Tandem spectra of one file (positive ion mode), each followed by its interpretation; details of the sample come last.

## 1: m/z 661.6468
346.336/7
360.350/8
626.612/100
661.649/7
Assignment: Tentative composition C44H85O3+. Another ion of the same compound would help confirm this. Eluted at 549 s.

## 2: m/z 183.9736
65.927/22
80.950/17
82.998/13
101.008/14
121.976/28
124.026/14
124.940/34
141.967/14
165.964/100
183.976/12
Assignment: Likely inorganic or metal-containing ion. Eluted at 572 s.

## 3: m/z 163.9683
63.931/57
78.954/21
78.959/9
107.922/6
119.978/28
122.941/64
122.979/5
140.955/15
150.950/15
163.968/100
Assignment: Likely inorganic or metal-containing ion. Eluted at 585 s.

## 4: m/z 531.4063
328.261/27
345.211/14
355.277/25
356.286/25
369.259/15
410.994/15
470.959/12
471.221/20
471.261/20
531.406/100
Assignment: Tentative composition C29H56NO7+. What was isolated is the M+1 isotope of that ion. Eluted at 600 s.

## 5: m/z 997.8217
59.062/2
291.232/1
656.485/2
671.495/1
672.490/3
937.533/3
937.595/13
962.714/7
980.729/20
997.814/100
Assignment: Tentative composition C61H109N2O8+. Another ion of the same compound would help confirm this. Eluted at 618 s.

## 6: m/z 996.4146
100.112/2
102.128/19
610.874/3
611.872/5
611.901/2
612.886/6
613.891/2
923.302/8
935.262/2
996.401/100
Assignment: Fragments with one fitting formula: 102.128 C6H16N+, 100.112 C6H14N+. Eluted at 628 s.

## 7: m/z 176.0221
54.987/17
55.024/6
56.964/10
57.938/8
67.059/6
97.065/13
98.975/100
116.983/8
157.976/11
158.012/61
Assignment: Probably not a sample metabolite as such: calcium adduct ion, CaC4H10NO4+. Eluted at 638 s.

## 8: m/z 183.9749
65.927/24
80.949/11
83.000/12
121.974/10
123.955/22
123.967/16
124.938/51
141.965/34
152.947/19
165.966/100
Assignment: Likely inorganic or metal-containing ion. Eluted at 653 s.

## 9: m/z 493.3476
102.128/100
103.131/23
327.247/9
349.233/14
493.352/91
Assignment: Tentative composition C27H50NaO6+. Another ion of the same compound would help confirm this. Eluted at 665 s.

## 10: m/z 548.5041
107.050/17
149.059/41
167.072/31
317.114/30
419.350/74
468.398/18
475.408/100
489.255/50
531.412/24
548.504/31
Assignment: The ion is C35H66NO3+. This scan alone may not settle the call. Eluted at 666 s.

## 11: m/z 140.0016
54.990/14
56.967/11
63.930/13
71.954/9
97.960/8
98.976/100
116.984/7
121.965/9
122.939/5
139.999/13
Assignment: Likely inorganic or metal-containing ion. Eluted at 670 s.

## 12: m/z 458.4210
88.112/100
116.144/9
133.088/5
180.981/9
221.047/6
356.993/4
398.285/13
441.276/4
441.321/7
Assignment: Candidate ion formulas, none certain: C27H56NO4+ (score 0.54, explains 57%). If C27H56NO4+: fragments: 116.144 C7H18N+, 88.112 C5H14N+. Eluted at 674 s.

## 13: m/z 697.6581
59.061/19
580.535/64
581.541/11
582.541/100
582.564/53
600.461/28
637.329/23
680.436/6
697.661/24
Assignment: Fragments with one fitting formula: 59.061 C2H7N2+. Candidate ion formulas, none certain: C46H85N2O2+ (score 0.25, explains 70%). Eluted at 676 s.

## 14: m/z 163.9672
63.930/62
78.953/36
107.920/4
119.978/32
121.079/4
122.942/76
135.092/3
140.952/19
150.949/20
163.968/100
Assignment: Likely inorganic or metal-containing ion. Eluted at 678 s.

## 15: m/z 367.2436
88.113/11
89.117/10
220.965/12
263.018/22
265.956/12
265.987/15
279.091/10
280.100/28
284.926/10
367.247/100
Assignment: Fragments with one fitting formula: 88.113 C5H14N+. Eluted at 683 s.

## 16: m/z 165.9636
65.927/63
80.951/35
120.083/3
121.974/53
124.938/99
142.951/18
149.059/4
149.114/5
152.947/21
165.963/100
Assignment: Likely inorganic or metal-containing ion. Eluted at 696 s.

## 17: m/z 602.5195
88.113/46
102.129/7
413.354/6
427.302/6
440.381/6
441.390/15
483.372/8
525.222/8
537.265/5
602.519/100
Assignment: Fragments with one fitting formula: 102.129 C6H16N+, 88.113 C5H14N+. Eluted at 758 s.

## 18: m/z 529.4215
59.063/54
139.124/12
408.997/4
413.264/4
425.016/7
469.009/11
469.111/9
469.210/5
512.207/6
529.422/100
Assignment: Fragments with one fitting formula: 139.124 C8H15N2+. Eluted at 764 s.

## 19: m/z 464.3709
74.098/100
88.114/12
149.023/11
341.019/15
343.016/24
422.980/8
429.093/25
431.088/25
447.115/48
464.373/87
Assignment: Fragments with one fitting formula: 88.114 C5H14N+, 74.098 C4H12N+. Eluted at 793 s.

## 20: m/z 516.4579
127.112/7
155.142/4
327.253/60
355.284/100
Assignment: The ion is C30H62NO5+. Much of the strong signal is not assigned to this ion. Eluted at 798 s.

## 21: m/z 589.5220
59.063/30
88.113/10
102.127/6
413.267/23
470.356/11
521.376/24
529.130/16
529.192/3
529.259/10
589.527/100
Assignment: Fragments with one fitting formula: 102.127 C6H16N+, 88.113 C5H14N+. Eluted at 824 s.

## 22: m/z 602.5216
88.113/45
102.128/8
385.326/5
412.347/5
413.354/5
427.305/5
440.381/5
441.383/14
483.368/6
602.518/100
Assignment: Fragments with one fitting formula: 102.128 C6H16N+, 88.113 C5H14N+. Eluted at 843 s.

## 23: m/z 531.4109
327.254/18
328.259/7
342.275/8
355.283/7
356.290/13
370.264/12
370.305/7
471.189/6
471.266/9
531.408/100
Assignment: Unknown. Eluted at 847 s.

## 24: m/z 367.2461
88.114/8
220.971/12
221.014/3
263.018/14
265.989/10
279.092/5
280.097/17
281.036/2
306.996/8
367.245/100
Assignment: Tentative composition C19H36NaO5+. Another ion of the same compound would help confirm this. Eluted at 885 s.

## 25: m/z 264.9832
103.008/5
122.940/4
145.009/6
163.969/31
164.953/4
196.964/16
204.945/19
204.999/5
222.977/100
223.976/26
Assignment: Likely inorganic or metal-containing ion. Eluted at 923 s.

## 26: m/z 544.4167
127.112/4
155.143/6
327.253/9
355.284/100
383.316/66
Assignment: Tentative composition C30H58NO7+. Eluted at 954 s.
Fragment ions: 155.143 C10H19O+; 327.253 C19H35O4+; 355.284 C21H39O4+; 383.316 C23H43O4+

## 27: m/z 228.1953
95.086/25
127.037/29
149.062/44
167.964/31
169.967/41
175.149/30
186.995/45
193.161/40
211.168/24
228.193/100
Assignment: Fragments with one fitting formula: 95.086 C7H11+. Eluted at 1069 s.

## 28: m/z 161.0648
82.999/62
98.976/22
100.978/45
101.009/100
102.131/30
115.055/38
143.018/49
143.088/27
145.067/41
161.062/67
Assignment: No confident match or formula. Eluted at 1089 s.

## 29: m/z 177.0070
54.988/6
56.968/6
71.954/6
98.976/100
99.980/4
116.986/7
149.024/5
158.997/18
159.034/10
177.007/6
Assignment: Likely metal adduct ion. Eluted at 1093 s.

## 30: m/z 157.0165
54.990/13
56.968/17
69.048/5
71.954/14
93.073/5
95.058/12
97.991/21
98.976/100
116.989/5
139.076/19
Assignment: Likely inorganic or metal-containing ion. Eluted at 1103 s.

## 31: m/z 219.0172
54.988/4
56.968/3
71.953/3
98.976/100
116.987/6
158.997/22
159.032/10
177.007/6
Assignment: Likely metal adduct ion. Eluted at 1126 s.

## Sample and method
Run type: standard
Material: lipid standards
Method: positive mode
Project: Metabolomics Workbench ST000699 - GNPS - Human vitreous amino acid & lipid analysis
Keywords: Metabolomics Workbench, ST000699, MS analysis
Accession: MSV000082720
